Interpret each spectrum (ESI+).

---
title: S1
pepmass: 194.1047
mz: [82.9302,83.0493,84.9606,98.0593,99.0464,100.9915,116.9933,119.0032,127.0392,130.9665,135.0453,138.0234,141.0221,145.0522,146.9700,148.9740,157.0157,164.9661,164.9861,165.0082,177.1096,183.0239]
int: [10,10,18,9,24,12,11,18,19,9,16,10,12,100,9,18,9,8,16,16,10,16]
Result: No confident formula. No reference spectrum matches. Observed at 59 s.

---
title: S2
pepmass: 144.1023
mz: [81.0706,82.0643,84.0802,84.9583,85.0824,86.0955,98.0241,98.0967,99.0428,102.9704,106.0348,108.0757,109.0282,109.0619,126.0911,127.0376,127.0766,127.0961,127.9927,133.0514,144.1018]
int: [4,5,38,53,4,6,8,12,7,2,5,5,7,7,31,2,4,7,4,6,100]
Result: The ion is C7H14NO2+. Observed at 143 s.

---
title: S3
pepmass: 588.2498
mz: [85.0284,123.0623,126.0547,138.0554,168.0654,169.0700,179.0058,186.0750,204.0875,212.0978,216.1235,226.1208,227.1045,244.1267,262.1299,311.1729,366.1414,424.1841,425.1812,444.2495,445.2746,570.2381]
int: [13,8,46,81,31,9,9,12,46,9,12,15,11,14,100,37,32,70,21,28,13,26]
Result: Mass differences fit H2O to 570.2381. Low-mass fragments fit 138.0554 C7H8NO2+, 85.0284 C4H5O2+. No confident formula. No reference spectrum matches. Observed at 148 s.

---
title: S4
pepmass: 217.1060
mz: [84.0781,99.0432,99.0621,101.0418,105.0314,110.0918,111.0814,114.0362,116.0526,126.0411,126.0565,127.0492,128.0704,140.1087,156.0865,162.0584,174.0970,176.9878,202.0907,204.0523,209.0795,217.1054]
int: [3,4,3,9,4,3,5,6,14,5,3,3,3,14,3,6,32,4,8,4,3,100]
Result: Mass differences fit C3H9NO2 to 126.0411. No confident formula. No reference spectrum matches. Observed at 150 s.

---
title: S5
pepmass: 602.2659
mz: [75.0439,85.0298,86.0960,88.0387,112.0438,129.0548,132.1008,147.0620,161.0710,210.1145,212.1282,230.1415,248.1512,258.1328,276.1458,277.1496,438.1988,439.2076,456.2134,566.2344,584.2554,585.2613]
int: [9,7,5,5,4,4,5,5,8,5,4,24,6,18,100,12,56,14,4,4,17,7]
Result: Likely formula C24H43NO16 ([M+H]+, ion C24H44NO16+). Observed at 152 s.
Fragment ions: m/z 75.0439 C3H7O2+; m/z 86.0960 C5H12N+; m/z 88.0387 C3H6NO2+; m/z 129.0548 C6H9O3+; m/z 212.1282 C11H18NO3+; m/z 276.1458 C12H22NO6+; m/z 438.1988 C18H32NO11+ (C6H12O5 lost); m/z 584.2554 C24H42NO15+ (H2O lost)

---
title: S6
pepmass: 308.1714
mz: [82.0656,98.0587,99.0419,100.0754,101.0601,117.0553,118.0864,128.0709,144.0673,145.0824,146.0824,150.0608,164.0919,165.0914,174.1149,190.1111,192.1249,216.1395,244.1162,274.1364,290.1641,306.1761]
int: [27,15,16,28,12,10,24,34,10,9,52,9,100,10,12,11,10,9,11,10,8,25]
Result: Tentative composition C13H26NO7+. Observed at 152 s.
Fragment ions: m/z 82.0656 C5H8N+; m/z 100.0754 C5H10NO+; m/z 101.0601 C5H9O2+; m/z 117.0553 C5H9O3+ (C8H17NO4 lost); m/z 118.0864 C5H12NO2+ (C8H14O5 lost); m/z 128.0709 C6H10NO2+ (C7H16O5 lost); m/z 164.0919 C6H14NO4+ (C7H12O3 lost); m/z 165.0914 C10H13O2+ (C3H13NO5 lost)

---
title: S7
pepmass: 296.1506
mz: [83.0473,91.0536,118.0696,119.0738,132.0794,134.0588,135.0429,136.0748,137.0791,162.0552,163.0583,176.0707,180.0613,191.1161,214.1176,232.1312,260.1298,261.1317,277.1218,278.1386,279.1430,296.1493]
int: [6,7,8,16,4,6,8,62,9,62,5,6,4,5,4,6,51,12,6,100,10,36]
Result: Tentative composition C15H22NO5+. This spectrum alone may not be enough to confirm it. Observed at 157 s.
Fragment ions: m/z 91.0536 C7H7+; m/z 119.0738 C8H9N+•; m/z 162.0552 C9H8NO2+ (C6H14O3 lost); m/z 176.0707 C10H10NO2+ (C5H12O3 lost); m/z 278.1386 C15H20NO4+ (H2O lost); m/z 296.1493 C15H22NO5+ (precursor)

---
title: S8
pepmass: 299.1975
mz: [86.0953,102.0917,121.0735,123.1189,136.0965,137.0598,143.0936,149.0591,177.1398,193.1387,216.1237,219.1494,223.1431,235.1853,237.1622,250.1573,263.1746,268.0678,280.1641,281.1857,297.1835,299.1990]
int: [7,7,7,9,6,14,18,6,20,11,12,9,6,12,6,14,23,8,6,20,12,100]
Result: Mass differences fit H2O to 281.1857. Low-mass fragments fit 136.0965 C5H14NO3+, 102.0917 C5H12NO+. No confident formula. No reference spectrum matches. Observed at 162 s.

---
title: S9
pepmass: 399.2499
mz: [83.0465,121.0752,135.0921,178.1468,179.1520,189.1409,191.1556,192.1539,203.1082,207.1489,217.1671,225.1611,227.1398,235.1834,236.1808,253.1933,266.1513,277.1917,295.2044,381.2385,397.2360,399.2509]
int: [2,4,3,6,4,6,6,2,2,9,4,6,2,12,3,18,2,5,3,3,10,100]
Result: Mass differences fit H2O to 381.2385. Low-mass fragments fit 135.0921 C8H11N2+. No confident formula. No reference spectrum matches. Observed at 169 s.

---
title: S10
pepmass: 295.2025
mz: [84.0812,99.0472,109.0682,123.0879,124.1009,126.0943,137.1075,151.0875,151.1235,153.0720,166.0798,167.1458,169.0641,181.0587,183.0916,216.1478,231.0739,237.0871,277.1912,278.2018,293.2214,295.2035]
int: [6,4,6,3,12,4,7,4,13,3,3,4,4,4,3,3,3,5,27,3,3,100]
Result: Tentative composition C16H27N2O3+. Observed at 170 s.

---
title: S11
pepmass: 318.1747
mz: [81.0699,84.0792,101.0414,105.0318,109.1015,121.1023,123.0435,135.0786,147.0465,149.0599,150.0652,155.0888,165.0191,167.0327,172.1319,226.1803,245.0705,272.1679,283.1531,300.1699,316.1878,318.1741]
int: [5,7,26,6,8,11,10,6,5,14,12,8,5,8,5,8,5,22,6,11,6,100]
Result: Tentative composition C15H28NO4S+. Observed at 178 s.

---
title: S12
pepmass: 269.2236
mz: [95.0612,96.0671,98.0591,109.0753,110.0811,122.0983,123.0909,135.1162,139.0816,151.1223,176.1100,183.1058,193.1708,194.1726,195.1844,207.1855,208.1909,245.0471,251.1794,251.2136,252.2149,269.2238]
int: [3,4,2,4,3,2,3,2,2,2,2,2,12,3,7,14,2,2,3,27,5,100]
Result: Mass differences fit H2O to 251.2136. Low-mass fragments fit 95.0612 C5H7N2+. No confident formula. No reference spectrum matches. Observed at 184 s.

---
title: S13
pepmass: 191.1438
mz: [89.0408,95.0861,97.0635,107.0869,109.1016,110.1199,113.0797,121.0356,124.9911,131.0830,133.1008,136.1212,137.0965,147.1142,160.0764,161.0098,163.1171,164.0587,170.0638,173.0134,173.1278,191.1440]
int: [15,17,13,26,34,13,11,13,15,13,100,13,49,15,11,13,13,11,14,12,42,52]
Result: The ion is C13H19O+. Observed at 194 s.

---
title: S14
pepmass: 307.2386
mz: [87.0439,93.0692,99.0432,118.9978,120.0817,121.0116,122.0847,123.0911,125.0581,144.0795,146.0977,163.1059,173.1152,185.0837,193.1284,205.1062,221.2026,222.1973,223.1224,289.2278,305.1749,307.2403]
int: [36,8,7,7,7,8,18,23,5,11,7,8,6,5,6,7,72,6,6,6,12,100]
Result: Low-mass fragments fit 120.0817 C8H10N+, 87.0439 C4H7O2+. No confident formula. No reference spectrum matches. Observed at 205 s.

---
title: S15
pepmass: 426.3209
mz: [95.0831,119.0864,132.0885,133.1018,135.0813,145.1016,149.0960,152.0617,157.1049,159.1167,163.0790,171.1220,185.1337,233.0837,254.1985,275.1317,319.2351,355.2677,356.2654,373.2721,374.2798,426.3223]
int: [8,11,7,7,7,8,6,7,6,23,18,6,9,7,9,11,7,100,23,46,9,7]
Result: Low-mass fragments fit 159.1167 C12H15+, 145.1016 C11H13+, 135.0813 C9H11O+, 133.1018 C10H13+, 119.0864 C9H11+. No confident formula. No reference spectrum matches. Observed at 235 s.

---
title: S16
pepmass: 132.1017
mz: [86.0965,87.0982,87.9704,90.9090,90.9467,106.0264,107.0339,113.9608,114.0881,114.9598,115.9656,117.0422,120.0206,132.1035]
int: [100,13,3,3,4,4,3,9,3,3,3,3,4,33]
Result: Likely formula C6H13NO2 ([M+H]+, ion C6H14NO2+). A better scan would help confirm this. Observed at 247 s.
Possible structures for C6H13NO2 [M+H]+ (probability): 0.47 Leucine, CC(C)CC(N)C(=O)O; 0.06 Isoleucine, CCC(C)C(N)C(=O)O; 0.47 other
Fragment ions: m/z 86.0965 C5H12N+ (CH2O2 lost); m/z 132.1035 C6H14NO2+ (precursor)

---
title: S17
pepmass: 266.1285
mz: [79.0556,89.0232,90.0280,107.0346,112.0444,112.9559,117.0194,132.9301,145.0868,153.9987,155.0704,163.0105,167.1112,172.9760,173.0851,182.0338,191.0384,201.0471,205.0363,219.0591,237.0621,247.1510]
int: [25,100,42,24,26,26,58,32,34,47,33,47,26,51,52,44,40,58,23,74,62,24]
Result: Low-mass fragments fit 145.0868 C7H13O3+. No confident formula. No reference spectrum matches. Observed at 250 s.

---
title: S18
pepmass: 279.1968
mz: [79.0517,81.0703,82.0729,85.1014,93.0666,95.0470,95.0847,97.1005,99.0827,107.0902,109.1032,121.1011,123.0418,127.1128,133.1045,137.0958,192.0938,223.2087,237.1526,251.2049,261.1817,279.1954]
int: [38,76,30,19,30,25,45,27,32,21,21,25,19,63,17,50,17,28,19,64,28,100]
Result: The ion is C17H27O3+. Observed at 251 s.

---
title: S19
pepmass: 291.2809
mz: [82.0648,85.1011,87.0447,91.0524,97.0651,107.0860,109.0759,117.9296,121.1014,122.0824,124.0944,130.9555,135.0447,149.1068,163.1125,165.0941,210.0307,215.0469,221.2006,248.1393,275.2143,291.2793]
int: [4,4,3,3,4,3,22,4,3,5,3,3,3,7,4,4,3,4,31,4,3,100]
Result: Low-mass fragments fit 121.1014 C9H13+, 109.0759 C6H9N2+, 107.0860 C8H11+, 87.0447 C4H7O2+, 85.1011 C6H13+, 82.0648 C5H8N+. Candidate ion formulas, none certain: C19H35N2+ (35% of fragment height). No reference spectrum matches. Observed at 254 s.

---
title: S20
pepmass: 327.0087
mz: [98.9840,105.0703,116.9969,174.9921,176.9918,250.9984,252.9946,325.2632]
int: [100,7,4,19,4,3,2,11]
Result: Tentative composition C9H19Cl3O4P+. Observed at 255 s.
Possible structures for C9H18Cl3O4P [M+H]+ (probability): 0.30 Tris(1-chloro-2-propyl)phosphate, CC(CCl)OP(=O)(OC(C)CCl)OC(C)CCl; 0.70 other
Fragment ions: m/z 105.0703 C8H9+

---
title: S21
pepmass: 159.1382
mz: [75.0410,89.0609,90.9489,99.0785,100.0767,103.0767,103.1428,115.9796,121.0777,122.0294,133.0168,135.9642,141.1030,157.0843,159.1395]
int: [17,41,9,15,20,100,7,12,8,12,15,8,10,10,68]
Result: Likely formula C9H18O2 ([M+H]+, ion C9H19O2+). Observed at 262 s.

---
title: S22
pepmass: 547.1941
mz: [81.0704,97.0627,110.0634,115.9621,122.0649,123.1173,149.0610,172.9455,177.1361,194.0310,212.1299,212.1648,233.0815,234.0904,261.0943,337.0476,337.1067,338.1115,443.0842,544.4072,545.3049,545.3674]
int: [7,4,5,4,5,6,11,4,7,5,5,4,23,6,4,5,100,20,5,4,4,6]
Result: Low-mass fragments fit 123.1173 C9H15+, 81.0704 C6H9+. No confident formula. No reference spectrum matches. Observed at 289 s.

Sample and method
Organism or sample type: Homo sapiens
MS platform: maXis
Sample metadata: treatment: antibiotic use: <1 week; clinical group: rotavirus vaccine responder; cesarean delivery: Yes; extract: 90% ethanol; material: stool
Study: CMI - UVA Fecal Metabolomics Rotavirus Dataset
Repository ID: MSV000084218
